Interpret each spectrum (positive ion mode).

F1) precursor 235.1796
103.055	24
105.070	61	C8H9+ (loss of C6H14N2O)
106.073	18
115.122	49	C6H15N2+ (loss of C8H8O)
121.064	63	C8H9O+ (loss of C6H14N2)
134.097	40	C9H12N+ (loss of C5H11NO)
160.085	15
166.081	16
176.106	15	C11H14NO+ (loss of C3H9N)
235.179	100	precursor
Interpretation: Ion C14H23N2O+, likely [M+H]+ of C14H22N2O; structure open. Retention time: 2.8 min.

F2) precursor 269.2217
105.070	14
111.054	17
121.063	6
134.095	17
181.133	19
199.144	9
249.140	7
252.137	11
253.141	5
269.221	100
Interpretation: Ranked ion formulas (unconfirmed): C15H29N2O2+, score 0.40. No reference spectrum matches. Retention time: 2.8 min.

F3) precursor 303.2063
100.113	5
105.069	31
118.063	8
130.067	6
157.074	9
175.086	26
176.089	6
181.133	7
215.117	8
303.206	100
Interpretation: Ranked ion formulas (unconfirmed): C18H27N2O2+, score 0.81. If right, neutral C18H26N2O2, [M+H]+. If C18H27N2O2+: main product ions: 215.117 C13H15N2O+, 181.133 C10H17N2O+, 175.086 C10H11N2O+, 105.069 C8H9+, 100.113 C6H14N+. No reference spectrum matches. Retention time: 2.8 min.

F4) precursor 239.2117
95.060	9	C5H7N2+ (loss of C9H20O)
103.054	2	C8H7+ (loss of C6H20N2O)
105.072	4
139.123	2	C8H15N2+ (loss of C6H12O)
151.123	12	C9H15N2+ (loss of C5H12O)
152.126	2
164.139	2
169.132	7
181.131	3
239.211	100	precursor
Interpretation: Ion C14H27N2O+, likely [M+H]+ of C14H26N2O; structure open. Retention time: 2.8 min.

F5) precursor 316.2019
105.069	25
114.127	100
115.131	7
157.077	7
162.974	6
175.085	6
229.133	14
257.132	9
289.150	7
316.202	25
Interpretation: By mass alone: 114.127 C7H16N+, 105.069 C8H9+. Ranked ion formulas (unconfirmed): C18H26N3O2+, score 0.41. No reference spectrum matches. Retention time: 2.9 min.

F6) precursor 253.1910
95.024	8	C4H3N2O+ (loss of C10H22O)
113.032	7
125.106	8
130.065	6	C9H8N+ (loss of C5H17NO2)
165.103	30	C9H13N2O+ (loss of C5H12O)
183.112	64	C9H15N2O2+ (loss of C5H10)
183.143	6
184.112	12
222.144	7
253.192	100	precursor
Interpretation: Tentative composition C14H25N2O2+. Retention time: 2.9 min.

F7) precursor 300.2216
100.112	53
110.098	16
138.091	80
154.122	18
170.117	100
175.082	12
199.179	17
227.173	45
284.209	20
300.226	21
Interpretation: By mass alone: 100.112 C6H14N+. No formula scored well. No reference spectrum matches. Retention time: 2.9 min.

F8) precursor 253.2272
95.060	3	C5H7N2+ (loss of C10H22O)
109.075	3
125.098	3
148.109	4
165.139	17	C10H17N2+ (loss of C5H12O)
166.141	3
172.093	2
183.112	2
183.148	3	C10H19N2O+ (loss of C5H10)
253.227	100	precursor
Interpretation: Tentative composition C15H29N2O+. Retention time: 2.9 min.
Chance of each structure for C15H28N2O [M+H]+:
4-methyl-1-(1-pentan-3-ylpyrazol-3-yl)hexan-2-ol, CCC(C)CC(O)Cc1ccn(C(CC)CC)n1 0.14
1-(1-pentan-3-ylpyrazol-3-yl)heptan-2-ol, CCCCCC(O)Cc1ccn(C(CC)CC)n1 0.04
something else 0.82

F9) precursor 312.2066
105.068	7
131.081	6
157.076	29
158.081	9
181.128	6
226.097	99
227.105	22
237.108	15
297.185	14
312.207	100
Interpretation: Ranked ion formulas (unconfirmed): C19H26N3O+, score 0.51. If right, neutral C19H25N3O, [M+H]+. If C19H26N3O+: main product ions: 226.097 C13H12N3O+, 157.076 C10H9N2+. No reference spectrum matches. Retention time: 2.9 min.

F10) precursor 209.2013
131.090	1
135.080	1
139.123	21	C8H15N2+ (loss of C5H10)
140.127	2
151.117	1
207.156	1
209.201	100	precursor
Interpretation: Ion C13H25N2+, likely [M+H]+ of C13H24N2; structure open. Retention time: 2.9 min.

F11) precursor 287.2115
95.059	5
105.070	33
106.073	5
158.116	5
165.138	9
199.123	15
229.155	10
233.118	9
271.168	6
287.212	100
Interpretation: By mass alone: 105.070 C8H9+. No formula scored well. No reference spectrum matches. Retention time: 2.9 min.

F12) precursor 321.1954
101.059	4
103.054	3	C8H7+
105.070	32	C8H9+
106.076	4
180.986	3
199.123	8	C13H15N2+ (loss of C8H10O)
217.094	4
240.990	4
319.239	4
321.195	100	precursor
Interpretation: Tentative composition C21H25N2O+. Retention time: 2.9 min.

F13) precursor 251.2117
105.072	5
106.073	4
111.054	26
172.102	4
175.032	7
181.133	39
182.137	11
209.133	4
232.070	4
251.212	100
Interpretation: Ranked ion formulas (unconfirmed): C15H27N2O+, score 0.39. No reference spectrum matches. Retention time: 3.0 min.

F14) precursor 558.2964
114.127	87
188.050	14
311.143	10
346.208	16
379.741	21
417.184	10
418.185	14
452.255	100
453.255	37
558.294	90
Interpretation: By mass alone: 114.127 C7H16N+. No formula scored well. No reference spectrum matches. Retention time: 3.0 min.

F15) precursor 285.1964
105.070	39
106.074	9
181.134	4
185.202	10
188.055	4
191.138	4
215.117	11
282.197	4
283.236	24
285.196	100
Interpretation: By mass alone: 105.070 C8H9+. No formula scored well. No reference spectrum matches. Retention time: 3.0 min.

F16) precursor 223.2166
153.138	25	C9H17N2+ (loss of C5H10)
154.141	4
162.092	2
163.116	2
167.070	2
189.163	3
207.175	3
221.187	5
223.217	100	precursor
Interpretation: Ion C14H27N2+, likely [M+H]+ of C14H26N2; structure open. Class: Azoles. A better scan would help confirm this. Retention time: 3.0 min.

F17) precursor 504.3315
105.071	10	C8H9+
145.100	10	C11H13+
161.096	15	C11H13O+
183.117	13	C14H15+
227.178	19	C17H23+
285.220	18	C20H29O+
295.202	20
313.215	100	C21H29O2+ (loss of C8H17NO4)
314.221	24
504.330	10	precursor
Interpretation: Tentative composition C29H46NO6+. Retention time: 3.4 min.

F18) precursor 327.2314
119.083	9
131.087	9
145.101	13	C11H13+ (loss of C11H18O2)
173.132	27	C13H17+ (loss of C9H14O2)
181.097	13
183.117	9	C14H15+ (loss of C8H16O2)
225.162	14
267.210	100	C20H27+ (loss of C2H4O2)
268.213	13
327.232	18	precursor
Interpretation: Tentative composition C22H31O2+. Another ion of the same compound would help confirm this. Retention time: 4.2 min.

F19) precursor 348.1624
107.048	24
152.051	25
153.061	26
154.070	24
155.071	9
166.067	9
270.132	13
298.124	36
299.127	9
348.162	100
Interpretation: No formula scored well. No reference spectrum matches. Retention time: 5.9 min.

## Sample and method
Species: Cyanobacteria
MS platform: maXis
Dataset: Cyanobacteria Plate 32 33 34
Keywords: cyanobacterial extracts
